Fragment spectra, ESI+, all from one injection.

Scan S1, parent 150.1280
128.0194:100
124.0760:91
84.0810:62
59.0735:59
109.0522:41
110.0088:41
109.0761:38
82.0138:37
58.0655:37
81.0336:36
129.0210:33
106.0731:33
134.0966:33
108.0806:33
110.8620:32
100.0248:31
Ion formula C10H16N+; adduct and structure open. A better scan would help confirm this. Much of the strong signal is not assigned to this ion. Eluted at 1.3 min.

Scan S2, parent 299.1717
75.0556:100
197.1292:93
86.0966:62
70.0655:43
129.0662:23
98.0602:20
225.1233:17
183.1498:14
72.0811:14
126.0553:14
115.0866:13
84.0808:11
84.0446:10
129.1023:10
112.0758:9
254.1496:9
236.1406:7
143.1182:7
Ion C13H23N4O4+, likely [M+H]+ of C13H22N4O4; structure open. (p = 0.85). Eluted at 1.2 min.
Assigned peaks: m/z 70.0655 C4H8N+; m/z 72.0811 C4H10N+; m/z 75.0556 C2H7N2O+; m/z 84.0446 C4H6NO+; m/z 84.0808 C5H10N+; m/z 86.0966 C5H12N+; m/z 98.0602 C5H8NO+; m/z 112.0758 C6H10NO+; m/z 115.0866 C5H11N2O+; m/z 126.0553 C6H8NO2+; m/z 129.0662 C5H9N2O2+; m/z 129.1023 C6H13N2O+; m/z 143.1182 C7H15N2O+; m/z 183.1498 C10H19N2O+; m/z 197.1292 C10H17N2O2+; m/z 225.1233 C11H17N2O3+ loss of C2H6N2O; m/z 236.1406 C12H18N3O2+ loss of CH5NO2; m/z 254.1496 C12H20N3O3+ loss of CH3NO

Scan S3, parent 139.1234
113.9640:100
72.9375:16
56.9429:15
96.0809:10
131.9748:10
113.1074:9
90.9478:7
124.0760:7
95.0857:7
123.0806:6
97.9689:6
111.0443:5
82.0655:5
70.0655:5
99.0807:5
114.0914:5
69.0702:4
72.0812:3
Ion formula probably C8H15N2+. A better scan would help confirm this. Much of the strong signal is not assigned to this ion. Eluted at 1.0 min.

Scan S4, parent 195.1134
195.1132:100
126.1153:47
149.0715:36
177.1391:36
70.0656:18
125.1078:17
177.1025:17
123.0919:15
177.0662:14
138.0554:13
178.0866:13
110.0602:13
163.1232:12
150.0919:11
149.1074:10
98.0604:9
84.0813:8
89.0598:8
Ion C10H15N2O2+, likely [M+H]+ of C10H14N2O2; structure open. (p = 0.85). Eluted at 1.3 min.
Possible structures for C10H14N2O2 [M+H]+ (probability): O=C1C2CCCN2C(=O)C2CCCN12 27%; C=CCC1NC(=O)C2CCCN2C1=O 4%; other 69%
Assigned peaks: m/z 70.0656 C4H8N+; m/z 84.0813 C5H10N+; m/z 98.0604 C5H8NO+ loss of C5H7NO; m/z 110.0602 C6H8NO+ loss of C4H7NO; m/z 123.0919 C7H11N2+ loss of C3H4O2; m/z 125.1078 C7H13N2+ loss of C3H2O2; m/z 138.0554 C7H8NO2+ loss of C3H7N; m/z 149.0715 C8H9N2O+ loss of C2H6O; m/z 149.1074 C9H13N2+ loss of CH2O2; m/z 150.0919 C9H12NO+ loss of CH3NO; m/z 177.1025 C10H13N2O+ loss of H2O; m/z 178.0866 C10H12NO2+ loss of NH3; m/z 195.1132 precursor

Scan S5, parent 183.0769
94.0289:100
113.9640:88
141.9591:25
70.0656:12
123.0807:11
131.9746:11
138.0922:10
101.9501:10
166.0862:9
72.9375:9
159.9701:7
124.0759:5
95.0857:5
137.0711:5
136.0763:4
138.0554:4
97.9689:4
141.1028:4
Ion C8H11N2O3+, likely [M+H]+ of C8H10N2O3; structure open. Much of the strong signal is not assigned to this ion. Eluted at 1.3 min.

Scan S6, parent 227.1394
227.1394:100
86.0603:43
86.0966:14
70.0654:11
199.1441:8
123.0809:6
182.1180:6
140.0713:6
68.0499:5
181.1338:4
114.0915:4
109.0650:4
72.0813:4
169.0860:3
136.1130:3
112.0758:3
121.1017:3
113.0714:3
[M+H]+ of C11H18N2O3; a weak lead is cyclo(L-Leu-L-4-Hyp), CC(C)CC1NC(=O)C2CC(O)CN2C1=O or something close to it. (p = 0.58). Eluted at 1.3 min.
Possible structures for C11H18N2O3 [M+H]+ (probability): cyclo(L-Leu-L-4-Hyp), CC(C)CC1NC(=O)C2CC(O)CN2C1=O 20%; CC(C)CC1NC(=O)C2C(O)CCN2C1=O 9%; CCC(C)C1NC(=O)C2CC(O)CN2C1=O 4%; other 67%
Assigned peaks: m/z 68.0499 C4H6N+; m/z 70.0654 C4H8N+; m/z 72.0813 C4H10N+; m/z 86.0603 C4H8NO+; m/z 86.0966 C5H12N+; m/z 109.0650 C7H9O+; m/z 112.0758 C6H10NO+; m/z 113.0714 C5H9N2O+; m/z 114.0915 C6H12NO+; m/z 121.1017 C9H13+; m/z 123.0809 C8H11O+; m/z 136.1130 C9H14N+ loss of C2H5NO3; m/z 140.0713 C7H10NO2+ loss of C4H9NO; m/z 169.0860 C9H13O3+ loss of C2H6N2; m/z 181.1338 C10H17N2O+ loss of CH2O2; m/z 182.1180 C10H16NO2+ loss of CH3NO; m/z 199.1441 C10H19N2O2+ loss of CO; m/z 227.1394 precursor

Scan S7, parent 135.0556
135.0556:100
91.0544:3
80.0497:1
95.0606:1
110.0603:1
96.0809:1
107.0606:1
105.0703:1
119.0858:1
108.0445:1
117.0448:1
Ion formula C7H7N2O+; adduct and structure open. Eluted at 1.2 min.

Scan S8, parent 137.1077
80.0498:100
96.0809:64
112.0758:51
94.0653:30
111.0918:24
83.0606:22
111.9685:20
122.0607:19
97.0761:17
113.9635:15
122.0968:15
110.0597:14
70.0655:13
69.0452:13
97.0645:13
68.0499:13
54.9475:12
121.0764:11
Ion formula probably C8H13N2+. (p = 0.82). Eluted at 1.1 min.
Assigned peaks: m/z 68.0499 C4H6N+ loss of C4H7N; m/z 69.0452 C3H5N2+ loss of C5H8; m/z 70.0655 C4H8N+ loss of C4H5N; m/z 80.0498 C5H6N+ loss of C3H7N; m/z 83.0606 C4H7N2+ loss of C4H6; m/z 94.0653 C6H8N+ loss of C2H5N; m/z 96.0809 C6H10N+ loss of C2H3N; m/z 97.0761 C5H9N2+ loss of C3H4; m/z 111.0918 C6H11N2+ loss of C2H2; m/z 121.0764 C7H9N2+ loss of CH4

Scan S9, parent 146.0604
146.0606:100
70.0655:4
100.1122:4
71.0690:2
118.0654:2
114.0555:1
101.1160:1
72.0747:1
Ion formula C9H8NO+; adduct and structure open. A better scan would help confirm this. Eluted at 1.2 min.

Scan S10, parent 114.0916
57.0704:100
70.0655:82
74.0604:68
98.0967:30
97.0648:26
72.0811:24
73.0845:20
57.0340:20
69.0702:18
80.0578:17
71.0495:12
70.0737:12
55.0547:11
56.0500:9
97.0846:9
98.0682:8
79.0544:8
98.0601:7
Ion C6H12NO+, likely [M+H]+ of C6H11NO; structure open. (p = 0.79). Eluted at 1.1 min.
Assigned peaks: m/z 55.0547 C4H7+ loss of C2H5NO; m/z 56.0500 C3H6N+ loss of C3H6O; m/z 57.0340 C3H5O+ loss of C3H7N; m/z 57.0704 C4H9+ loss of C2H3NO; m/z 69.0702 C5H9+ loss of CH3NO; m/z 70.0655 C4H8N+ loss of C2H4O; m/z 71.0495 C4H7O+ loss of C2H5N; m/z 72.0811 C4H10N+ loss of C2H2O; m/z 74.0604 C3H8NO+ loss of C3H4; m/z 79.0544 C6H7+ loss of H2O + NH3; m/z 97.0648 C6H9O+ loss of NH3; m/z 98.0601 C5H8NO+ loss of CH4

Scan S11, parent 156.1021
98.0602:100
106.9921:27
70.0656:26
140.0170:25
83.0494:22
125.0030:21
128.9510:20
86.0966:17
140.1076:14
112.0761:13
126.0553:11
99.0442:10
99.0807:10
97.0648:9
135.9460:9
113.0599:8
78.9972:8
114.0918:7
Ion C8H14NO2+, likely [M+H]+ of C8H13NO2; structure open. (p = 0.85). Eluted at 1.0 min.
Assigned peaks: m/z 70.0656 C4H8N+ loss of C4H6O2; m/z 83.0494 C5H7O+ loss of C3H7NO; m/z 86.0966 C5H12N+ loss of C3H2O2; m/z 97.0648 C6H9O+ loss of C2H5NO; m/z 98.0602 C5H8NO+ loss of C3H6O; m/z 99.0442 C5H7O2+ loss of C3H7N; m/z 99.0807 C6H11O+ loss of C2H3NO; m/z 112.0761 C6H10NO+ loss of C2H4O; m/z 113.0599 C6H9O2+ loss of C2H5N; m/z 114.0918 C6H12NO+ loss of C2H2O; m/z 126.0553 C6H8NO2+ loss of C2H6

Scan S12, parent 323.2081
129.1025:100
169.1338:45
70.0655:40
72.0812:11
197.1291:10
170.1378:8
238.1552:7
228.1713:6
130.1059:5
Ion formula probably C16H27N4O3+. (p = 0.55). Eluted at 1.3 min.
Assigned peaks: m/z 70.0655 C4H8N+; m/z 72.0812 C4H10N+; m/z 129.1025 C6H13N2O+; m/z 169.1338 C9H17N2O+; m/z 197.1291 C10H17N2O2+; m/z 228.1713 C11H22N3O2+ loss of C5H5NO; m/z 238.1552 C12H20N3O2+ loss of C4H7NO

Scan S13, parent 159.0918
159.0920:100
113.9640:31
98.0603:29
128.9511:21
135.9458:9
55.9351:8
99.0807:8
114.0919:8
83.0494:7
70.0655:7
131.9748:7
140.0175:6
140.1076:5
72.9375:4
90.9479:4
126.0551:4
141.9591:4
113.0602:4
Ion formula probably C10H11N2+. A better scan would help confirm this. Eluted at 1.0 min.

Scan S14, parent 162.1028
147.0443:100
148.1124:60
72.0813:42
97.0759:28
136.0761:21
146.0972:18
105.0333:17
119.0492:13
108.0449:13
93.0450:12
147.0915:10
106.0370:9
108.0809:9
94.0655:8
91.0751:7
Ion formula probably C9H12N3+. A better scan would help confirm this. Much of the strong signal is not assigned to this ion. Eluted at 1.2 min.

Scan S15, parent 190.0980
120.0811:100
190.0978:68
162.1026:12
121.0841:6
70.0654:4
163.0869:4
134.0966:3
Ion formula C10H12N3O+; adduct and structure open. A better scan would help confirm this. (p = 0.95). Eluted at 1.3 min.
Assigned peaks: m/z 70.0654 C4H8N+; m/z 120.0811 C8H10N+ loss of C2H2N2O; m/z 162.1026 C9H12N3+ loss of CO; m/z 190.0978 precursor

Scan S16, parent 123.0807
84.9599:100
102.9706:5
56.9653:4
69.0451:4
Ion formula C8H11O+; adduct and structure open. A better scan would help confirm this. Much of the strong signal is not assigned to this ion. Eluted at 1.1 min.

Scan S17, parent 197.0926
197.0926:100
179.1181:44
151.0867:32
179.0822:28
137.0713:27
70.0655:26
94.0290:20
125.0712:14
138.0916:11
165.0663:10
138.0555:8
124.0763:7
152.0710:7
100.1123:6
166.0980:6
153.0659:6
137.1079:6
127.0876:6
Ion formula C9H13N2O3+; adduct and structure open. (p = 1.00). Eluted at 1.0 min.
Assigned peaks: m/z 70.0655 C4H8N+; m/z 94.0290 C5H4NO+; m/z 124.0763 C7H10NO+ loss of C2H3NO2; m/z 125.0712 C6H9N2O+ loss of C3H4O2; m/z 127.0876 C6H11N2O+ loss of C3H2O2; m/z 137.0713 C7H9N2O+ loss of C2H4O2; m/z 138.0555 C7H8NO2+ loss of C2H5NO; m/z 138.0916 C8H12NO+ loss of CHNO2; m/z 151.0867 C8H11N2O+ loss of CH2O2; m/z 152.0710 C8H10NO2+ loss of CH3NO; m/z 153.0659 C7H9N2O2+ loss of C2H4O; m/z 165.0663 C8H9N2O2+ loss of CH4O; m/z 179.0822 C9H11N2O2+ loss of H2O; m/z 197.0926 precursor

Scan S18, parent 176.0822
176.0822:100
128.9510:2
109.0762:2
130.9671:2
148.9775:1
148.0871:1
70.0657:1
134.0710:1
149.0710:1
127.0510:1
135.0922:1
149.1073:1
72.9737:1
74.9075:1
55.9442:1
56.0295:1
Ion formula C9H10N3O+; adduct and structure open. A better scan would help confirm this. Eluted at 1.1 min.

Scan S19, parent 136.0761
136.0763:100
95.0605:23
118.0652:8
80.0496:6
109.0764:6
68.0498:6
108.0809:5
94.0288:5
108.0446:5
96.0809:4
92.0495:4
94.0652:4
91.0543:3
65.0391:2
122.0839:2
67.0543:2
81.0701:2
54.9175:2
Ion formula C8H10NO+; adduct and structure open. (p = 0.97). Eluted at 1.2 min.
Assigned peaks: m/z 65.0391 C5H5+ loss of C3H5NO; m/z 67.0543 C5H7+ loss of C3H3NO; m/z 68.0498 C4H6N+ loss of C4H4O; m/z 80.0496 C5H6N+ loss of C3H4O; m/z 81.0701 C6H9+ loss of C2HNO; m/z 91.0543 C7H7+ loss of CH3NO; m/z 92.0495 C6H6N+ loss of C2H4O; m/z 94.0288 C5H4NO+ loss of C3H6; m/z 94.0652 C6H8N+ loss of C2H2O; m/z 108.0446 C6H6NO+ loss of C2H4; m/z 108.0809 C7H10N+ loss of CO; m/z 118.0652 C8H8N+ loss of H2O; m/z 136.0763 precursor

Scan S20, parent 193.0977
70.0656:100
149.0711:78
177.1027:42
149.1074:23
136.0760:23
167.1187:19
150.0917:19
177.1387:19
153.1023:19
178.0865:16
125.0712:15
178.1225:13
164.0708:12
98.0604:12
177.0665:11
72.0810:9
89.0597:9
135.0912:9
Ion formula probably C10H13N2O2+. A better scan would help confirm this. (p = 0.88). Eluted at 1.2 min.
Assigned peaks: m/z 70.0656 C4H8N+; m/z 72.0810 C4H10N+; m/z 98.0604 C5H8NO+ loss of C5H5NO; m/z 125.0712 C6H9N2O+ loss of C4H4O; m/z 135.0912 C8H11N2+ loss of C2H2O2; m/z 136.0760 C8H10NO+ loss of C2H3NO; m/z 149.0711 C8H9N2O+ loss of C2H4O; m/z 149.1074 C9H13N2+ loss of CO2; m/z 150.0917 C9H12NO+ loss of HNCO; m/z 164.0708 C9H10NO2+ loss of CH3N; m/z 177.0665 C9H9N2O2+ loss of CH4

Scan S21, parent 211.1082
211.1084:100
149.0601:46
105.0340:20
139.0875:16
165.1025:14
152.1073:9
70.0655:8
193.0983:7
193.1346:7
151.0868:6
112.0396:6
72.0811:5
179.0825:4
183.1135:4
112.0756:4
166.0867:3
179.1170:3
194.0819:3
Ion C10H15N2O3+, likely [M+H]+ of C10H14N2O3; structure open. (p = 0.71). Eluted at 1.3 min.
Assigned peaks: m/z 70.0655 C4H8N+; m/z 72.0811 C4H10N+; m/z 105.0340 C7H5O+; m/z 112.0396 C5H6NO2+ loss of C5H9NO; m/z 112.0756 C6H10NO+ loss of C4H5NO2; m/z 139.0875 C7H11N2O+ loss of C3H4O2; m/z 149.0601 C9H9O2+ loss of CH6N2O; m/z 151.0868 C8H11N2O+ loss of C2H4O2; m/z 152.1073 C9H14NO+ loss of CHNO2; m/z 165.1025 C9H13N2O+ loss of CH2O2; m/z 166.0867 C9H12NO2+ loss of CH3NO; m/z 179.0825 C9H11N2O2+ loss of CH4O; m/z 183.1135 C9H15N2O2+ loss of CO; m/z 193.0983 C10H13N2O2+ loss of H2O; m/z 194.0819 C10H12NO3+ loss of NH3; m/z 211.1084 precursor

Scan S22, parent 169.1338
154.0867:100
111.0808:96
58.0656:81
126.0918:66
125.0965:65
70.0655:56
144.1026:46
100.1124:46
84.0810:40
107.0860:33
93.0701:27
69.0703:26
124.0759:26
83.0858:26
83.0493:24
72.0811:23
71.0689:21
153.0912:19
Ion formula probably C9H17N2O+. (p = 0.67). Eluted at 1.1 min.
Assigned peaks: m/z 58.0656 C3H8N+; m/z 69.0703 C5H9+; m/z 70.0655 C4H8N+ loss of C5H9NO; m/z 72.0811 C4H10N+ loss of C5H7NO; m/z 83.0493 C5H7O+ loss of C4H10N2; m/z 83.0858 C6H11+ loss of C3H6N2O; m/z 84.0810 C5H10N+ loss of C4H7NO; m/z 93.0701 C7H9+ loss of C2H8N2O; m/z 100.1124 C6H14N+ loss of C3H3NO; m/z 107.0860 C8H11+ loss of CH6N2O; m/z 111.0808 C7H11O+ loss of C2H6N2; m/z 124.0759 C7H10NO+ loss of C2H7N; m/z 125.0965 C8H13O+ loss of CH4N2; m/z 126.0918 C7H12NO+ loss of C2H5N

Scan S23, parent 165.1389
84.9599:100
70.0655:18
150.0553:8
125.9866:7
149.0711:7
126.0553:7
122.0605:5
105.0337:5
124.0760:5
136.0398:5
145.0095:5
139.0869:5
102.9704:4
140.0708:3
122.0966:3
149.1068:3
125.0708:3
Ion formula C10H17N2+; adduct and structure open. A better scan would help confirm this. Much of the strong signal is not assigned to this ion. Eluted at 1.2 min.

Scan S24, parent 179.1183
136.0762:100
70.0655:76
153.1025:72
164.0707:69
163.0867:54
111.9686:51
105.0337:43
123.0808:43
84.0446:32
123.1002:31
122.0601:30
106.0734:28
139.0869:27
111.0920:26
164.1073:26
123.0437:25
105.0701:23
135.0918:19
Ion formula probably C10H15N2O+. (p = 0.75). Eluted at 1.3 min.
Assigned peaks: m/z 70.0655 C4H8N+; m/z 84.0446 C4H6NO+ loss of C6H9N; m/z 105.0337 C7H5O+ loss of C3H10N2; m/z 105.0701 C8H9+ loss of C2H6N2O; m/z 111.0920 C6H11N2+ loss of C4H4O; m/z 122.0601 C7H8NO+ loss of C3H7N; m/z 123.0808 C8H11O+ loss of C2H4N2; m/z 135.0918 C8H11N2+ loss of C2H4O; m/z 136.0762 C8H10NO+ loss of C2H5N; m/z 139.0869 C7H11N2O+ loss of C3H4; m/z 153.1025 C8H13N2O+ loss of C2H2; m/z 163.0867 C9H11N2O+ loss of CH4

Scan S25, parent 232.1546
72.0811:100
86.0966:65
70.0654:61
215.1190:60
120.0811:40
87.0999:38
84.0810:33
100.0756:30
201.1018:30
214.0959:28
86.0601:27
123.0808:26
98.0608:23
Neutral losses: C6H10O4 to 86.0966. Ranked ion formulas (unconfirmed): C11H22NO4+ 0.58. Under C11H22NO4+: main product ions: 123.0808 C8H11O+, 120.0811 C8H10N+, 100.0756 C5H10NO+, 98.0608 C5H8NO+, 86.0966 C5H12N+, 86.0601 C4H8NO+, 84.0810 C5H10N+, 72.0811 C4H10N+, 70.0654 C4H8N+. Eluted at 1.1 min.

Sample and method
Organism or sample type: Homo sapiens
Acquired on: Q Exactive
Sample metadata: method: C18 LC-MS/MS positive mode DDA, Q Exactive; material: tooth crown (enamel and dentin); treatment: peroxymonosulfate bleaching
Title: phase 3 300 human teeth samples
Keywords: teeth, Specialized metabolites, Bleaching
